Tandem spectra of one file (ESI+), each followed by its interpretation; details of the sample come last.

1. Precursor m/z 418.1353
355.3060 13
315.0441 14
274.1167 18
242.1183 52 C15H16NO2+ (loss of C2H8O9)
223.0553 14
219.0682 14
213.0861 15
177.0279 14
169.1221 15 C10H17O2+
159.0319 29
153.0536 28 C8H9O3+
145.0502 100 C6H9O4+
133.0634 13 C9H9O+
127.0389 54 C6H7O3+
122.1070 15
105.0164 13
85.0297 13 C4H5O2+
83.0460 13
Result: Composition C17H24NO11+; not identified further. A better scan would help confirm this. Retention 155 s.

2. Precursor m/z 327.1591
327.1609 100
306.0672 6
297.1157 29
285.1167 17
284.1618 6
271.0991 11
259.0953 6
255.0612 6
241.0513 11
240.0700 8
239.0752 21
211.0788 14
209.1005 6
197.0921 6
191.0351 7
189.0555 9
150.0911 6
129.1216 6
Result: Composition C20H23O4+; not identified further. A better scan would help confirm this. Retention 126 s.

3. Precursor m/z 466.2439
466.2447 100 C24H36NO8+ precursor
449.2386 6
449.0990 5
448.2326 36 C24H34NO7+ (loss of H2O)
311.1468 5 C16H23O6+ (loss of C8H13NO2)
307.1292 6
303.0524 20
293.1290 7
191.0860 7 C15H11+
181.0486 5 C9H9O4+
167.1079 8 C10H15O2+
149.0957 15 C10H13O+
139.0975 5
138.0918 50 C8H12NO+
122.0597 7 C7H8NO+
121.1022 44 C9H13+
121.0647 41 C8H9O+
93.0692 8 C7H9+
Result: Likely formula C24H35NO8 ([M+H]+, ion C24H36NO8+). Retention 149 s.

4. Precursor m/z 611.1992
609.2191 11
466.1408 9
465.1380 20 C22H25O11+ (loss of C6H10O4)
449.1478 22
431.1249 11
304.0895 20
303.0879 100 C16H15O6+
303.0433 12
219.1017 25 C13H15O3+
207.0688 19
203.1094 10
179.0366 12
177.0527 17
153.0162 12
147.0640 17 C6H11O4+
129.0558 15 C6H9O3+
127.0407 15
85.0301 17
Result: [M+H]+ of C28H34O15; probably Hesperidin, COc1ccc(C2CC(=O)c3c(O)cc(OC4OC(COC5OC(C)C(O)C(O)C5O)C(O)C(O)C4O)cc3O2)cc1O or a near isomer. Class: Flavonoids. Retention 141 s.
Possible structures for C28H34O15 [M+H]+ (probability): 21% Hesperidin, COc1ccc(C2CC(=O)c3c(O)cc(OC4OC(COC5OC(C)C(O)C(O)C5O)C(O)C(O)C4O)cc3O2)cc1O; 9% Clematin, COc1cc(C2CC(=O)c3c(O)cc(OC4OC(COC5OC(C)C(O)C(O)C5O)C(O)C(O)C4O)cc3O2)ccc1O; 6% COc1cc(O)cc(C2CC(=O)c3c(O)cc(OC4OC(CO)C(O)C(O)C4OC4OC(C)C(O)C(O)C4O)cc3O2)c1; 4% Neohesperidin, COc1ccc(C2CC(=O)c3c(O)cc(OC4OC(CO)C(O)C(O)C4OC4OC(C)C(O)C(O)C4O)cc3O2)cc1O; 4% COc1ccc(C2CC(=O)c3c(O)cc(O)cc3O2)cc1OC1OC(COC2OC(C)C(O)C(O)C2O)C(O)C(O)C1O; 56% something else

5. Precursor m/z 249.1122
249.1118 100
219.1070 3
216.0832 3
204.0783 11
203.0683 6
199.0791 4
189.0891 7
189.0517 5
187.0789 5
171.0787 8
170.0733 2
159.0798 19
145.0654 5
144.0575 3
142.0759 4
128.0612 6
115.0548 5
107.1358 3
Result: Composition C14H17O4+; not identified further. A better scan would help confirm this. Retention 157 s.

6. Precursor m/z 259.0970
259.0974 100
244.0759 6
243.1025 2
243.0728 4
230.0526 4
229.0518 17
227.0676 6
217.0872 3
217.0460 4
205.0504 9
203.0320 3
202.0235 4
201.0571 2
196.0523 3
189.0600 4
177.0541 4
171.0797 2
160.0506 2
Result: Composition C15H15O4+; not identified further. A better scan would help confirm this. Retention 123 s.

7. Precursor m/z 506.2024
369.1176 10 C17H21O9+ (loss of C8H11NO)
355.1143 7
344.1590 9
327.1416 13
326.1395 93 C19H20NO4+ (loss of C6H12O6)
299.0958 6 C10H19O10+
259.0989 10
243.1264 6
208.0710 24
207.0652 100 C11H11O4+
207.0412 9
207.0130 9 C6H7O8+
178.0610 9
177.0541 63 C10H9O3+
175.0386 15 C10H7O3+
150.0897 12
145.0566 6
145.0291 8 C9H5O2+
Result: Best ion formula, uncertain: C25H32NO10+. A better scan would help confirm this. Retention 150 s.

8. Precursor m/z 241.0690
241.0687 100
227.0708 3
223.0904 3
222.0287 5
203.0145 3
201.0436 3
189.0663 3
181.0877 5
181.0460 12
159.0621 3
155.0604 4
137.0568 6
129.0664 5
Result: Tentatively triacetin, CC(=O)OCC(COC(C)=O)OC(C)=O or a related isomer (C9H14O6, [M+Na]+). Retention 152 s.

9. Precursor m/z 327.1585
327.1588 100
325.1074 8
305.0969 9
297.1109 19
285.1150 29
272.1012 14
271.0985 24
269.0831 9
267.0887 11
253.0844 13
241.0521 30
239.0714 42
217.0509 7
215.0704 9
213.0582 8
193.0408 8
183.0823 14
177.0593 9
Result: Composition C20H23O4+; not identified further. Retention 134 s.

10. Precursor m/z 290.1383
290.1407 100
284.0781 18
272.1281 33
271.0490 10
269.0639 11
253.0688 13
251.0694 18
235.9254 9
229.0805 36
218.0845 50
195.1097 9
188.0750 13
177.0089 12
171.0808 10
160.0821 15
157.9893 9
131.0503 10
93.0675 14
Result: Best ion formula, uncertain: C16H20NO4+. Much of the strong signal is not assigned to this ion. Retention 133 s.

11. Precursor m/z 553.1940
535.1949 5
535.1694 5
526.9931 6
374.1245 4
373.1337 26 C13H25O12+ (loss of C13H8O)
355.1202 5 C20H19O6+ (loss of C6H14O7)
341.0942 6
337.1086 4
247.1418 5
179.0698 12 C10H11O3+
178.0586 13
177.0549 100 C10H9O3+
175.0374 7 C10H7O3+
164.0444 4
163.0370 5
146.0321 7
145.0289 21 C9H5O2+
127.0386 7 C6H7O3+
Result: Likely formula C26H32O13 ([M+H]+, ion C26H33O13+). Retention 130 s.

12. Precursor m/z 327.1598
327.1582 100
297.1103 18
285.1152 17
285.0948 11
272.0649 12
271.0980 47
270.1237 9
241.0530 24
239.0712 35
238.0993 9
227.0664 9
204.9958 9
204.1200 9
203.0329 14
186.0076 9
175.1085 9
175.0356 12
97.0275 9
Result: Best ion formula, uncertain: C20H23O4+. Retention 132 s.

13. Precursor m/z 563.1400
178.0582 10
177.0546 100 C10H9O3+
146.0302 2
145.0276 16 C9H5O2+
Result: Best ion formula, uncertain: C26H27O14+. Retention 150 s.
Possible structures for C26H26O14 [M+H]+ (probability): 26% COc1cc(C=CC(=O)OC(C(=O)O)C(O)C(OC(=O)C=Cc2ccc(O)c(OC)c2)C(O)C(=O)O)ccc1O; 9% COc1cc(C=CC(=O)OC(C(=O)O)C(O)C(O)C(OC(=O)C=Cc2ccc(O)c(OC)c2)C(=O)O)ccc1O (in silico); 65% something else

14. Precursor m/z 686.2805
686.2808 78 C35H44NO13+ precursor
489.1927 6
355.1217 3
339.1102 9
338.0981 3
325.1068 6 C19H17O5+
321.0974 5 C16H17O7+
207.0674 6
201.0589 4
195.0631 3
178.0579 11
177.0554 100 C10H9O3+
175.0378 4
153.1064 3
152.1079 17 C9H14NO+
149.0602 3
145.0288 14 C9H5O2+
121.0646 18 C8H9O+
Result: Likely formula C35H43NO13 ([M+H]+, ion C35H44NO13+). Retention 146 s.

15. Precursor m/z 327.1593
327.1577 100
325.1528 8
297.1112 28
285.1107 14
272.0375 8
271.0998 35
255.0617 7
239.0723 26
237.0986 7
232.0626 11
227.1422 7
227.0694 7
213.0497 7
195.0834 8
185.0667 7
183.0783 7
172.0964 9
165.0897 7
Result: Likely formula C20H22O4 ([M+H]+, ion C20H23O4+). Retention 125 s.

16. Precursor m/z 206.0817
206.0822 42 C11H12NO3+ precursor
201.0432 3
195.0189 6
188.0727 13
188.0205 7
186.9604 6
174.0071 4
147.0434 6 C9H7O2+ (loss of C2H5NO)
146.0626 16
121.0805 8
120.0820 100 C8H10N+ (loss of C3H2O3)
119.0518 6
118.0637 7 C8H8N+ (loss of C3H4O3)
107.0397 6
91.0565 6
84.9580 5
Result: Likely formula C11H11NO3 ([M+H]+, ion C11H12NO3+). A better scan would help confirm this. Retention 128 s.

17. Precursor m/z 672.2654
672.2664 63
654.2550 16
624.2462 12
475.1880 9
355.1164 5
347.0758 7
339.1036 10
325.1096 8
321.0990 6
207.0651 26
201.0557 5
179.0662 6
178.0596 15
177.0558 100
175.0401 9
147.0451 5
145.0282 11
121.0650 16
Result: Losses from the precursor: H2O to 654.2550. Formula: undetermined. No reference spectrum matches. Retention 145 s.

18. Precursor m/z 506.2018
489.2041 16
488.1936 65 C25H30NO9+ (loss of H2O)
326.1411 33 C19H20NO4+ (loss of C6H12O6)
326.1036 10 C18H16NO5+ (loss of C7H16O5)
325.1067 12 C19H17O5+ (loss of C6H15NO5)
259.0943 8 C15H15O4+
253.0919 23
252.0872 100 C12H14NO5+
234.0763 13 C12H12NO4+
207.0832 14
206.0815 79 C11H12NO3+
190.0841 9
188.0710 12 C11H10NO2+
178.0585 15
177.0549 54 C10H9O3+
146.0600 12 C9H8NO+
145.0276 11 C9H5O2+
120.0806 29 C8H10N+
Result: Likely formula C25H31NO10 ([M+H]+, ion C25H32NO10+). Retention 127 s.

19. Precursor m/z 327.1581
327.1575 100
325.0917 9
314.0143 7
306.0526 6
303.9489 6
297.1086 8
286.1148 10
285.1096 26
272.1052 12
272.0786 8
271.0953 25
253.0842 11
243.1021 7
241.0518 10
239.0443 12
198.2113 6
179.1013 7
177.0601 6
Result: Best ion formula, uncertain: C20H23O4+. Retention 133 s.

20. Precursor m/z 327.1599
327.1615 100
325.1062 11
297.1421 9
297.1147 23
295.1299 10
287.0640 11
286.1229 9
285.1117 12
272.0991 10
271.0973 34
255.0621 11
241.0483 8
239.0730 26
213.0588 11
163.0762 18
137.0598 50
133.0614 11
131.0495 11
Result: Composition C20H23O4+; not identified further. Retention 155 s.

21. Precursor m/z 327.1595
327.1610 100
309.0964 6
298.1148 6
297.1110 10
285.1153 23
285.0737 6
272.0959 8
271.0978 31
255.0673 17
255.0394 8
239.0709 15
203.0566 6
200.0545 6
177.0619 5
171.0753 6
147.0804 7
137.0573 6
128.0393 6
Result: Likely formula C20H22O4 ([M+H]+, ion C20H23O4+). Retention 123 s.

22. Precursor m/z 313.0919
313.0934 18 C14H17O8+ precursor
311.1432 13
311.0939 14
296.0867 12
295.0835 11 C14H15O7+ (loss of H2O)
288.1441 16
282.0876 17
179.0715 10 C10H11O3+ (loss of C4H6O5)
169.0502 24 C8H9O4+ (loss of C6H8O4)
167.0744 11
165.0578 11
152.0370 13
151.0378 100 C8H7O3+ (loss of C6H10O5)
149.0605 64 C9H9O2+ (loss of C5H8O6)
137.0336 15
127.0405 20 C6H7O3+ (loss of C8H10O5)
109.0274 14 C6H5O2+
85.0303 13
Result: Best ion formula, uncertain: C14H17O8+. Retention 147 s.

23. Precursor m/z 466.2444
466.2463 100 C24H36NO8+ precursor
448.2340 13 C24H34NO7+ (loss of H2O)
447.7640 6
362.0398 5
329.1558 9
311.1497 13 C16H23O6+ (loss of C8H13NO2)
304.0918 13
303.0856 32
293.1420 7
228.1009 6 C14H14NO2+
218.0818 5 C12H12NO3+
177.0547 11 C10H9O3+
167.1053 18 C10H15O2+
150.0984 5
149.0961 37 C10H13O+
138.0921 19 C8H12NO+
121.0665 35
86.0971 6 C5H12N+
Result: Likely formula C24H35NO8 ([M+H]+, ion C24H36NO8+). A better scan would help confirm this. Retention 139 s.

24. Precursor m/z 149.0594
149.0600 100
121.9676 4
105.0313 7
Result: Best ion formula, uncertain: C9H9O2+. A better scan would help confirm this. Retention 152 s.

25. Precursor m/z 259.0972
259.0965 100 C15H15O4+ precursor
244.0751 6
241.0896 2
229.0478 25 C13H9O4+ (loss of C2H6)
227.0752 5
217.0532 5
215.0395 3
213.0586 3
206.0640 2
205.0475 8
203.0724 3
202.0773 2
202.0280 4
201.0567 6
197.0995 3
189.0546 7 C11H9O3+ (loss of C4H6O)
161.0600 4 C10H9O2+ (loss of C5H6O2)
133.0498 3 C5H9O4+ (loss of C10H6)
Result: Composition C15H15O4+; not identified further. A better scan would help confirm this. Retention 124 s.

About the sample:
Sample origin: Citrus sinensis
Mass spectrometer: maXis 4G
Preparation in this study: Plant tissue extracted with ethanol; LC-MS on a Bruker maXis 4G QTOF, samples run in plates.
Health: Unclassified
Material: Budwood
Hlb disease rating: 2.5
Genotype: rootstock: Swingle
Strain: Valencia
Title: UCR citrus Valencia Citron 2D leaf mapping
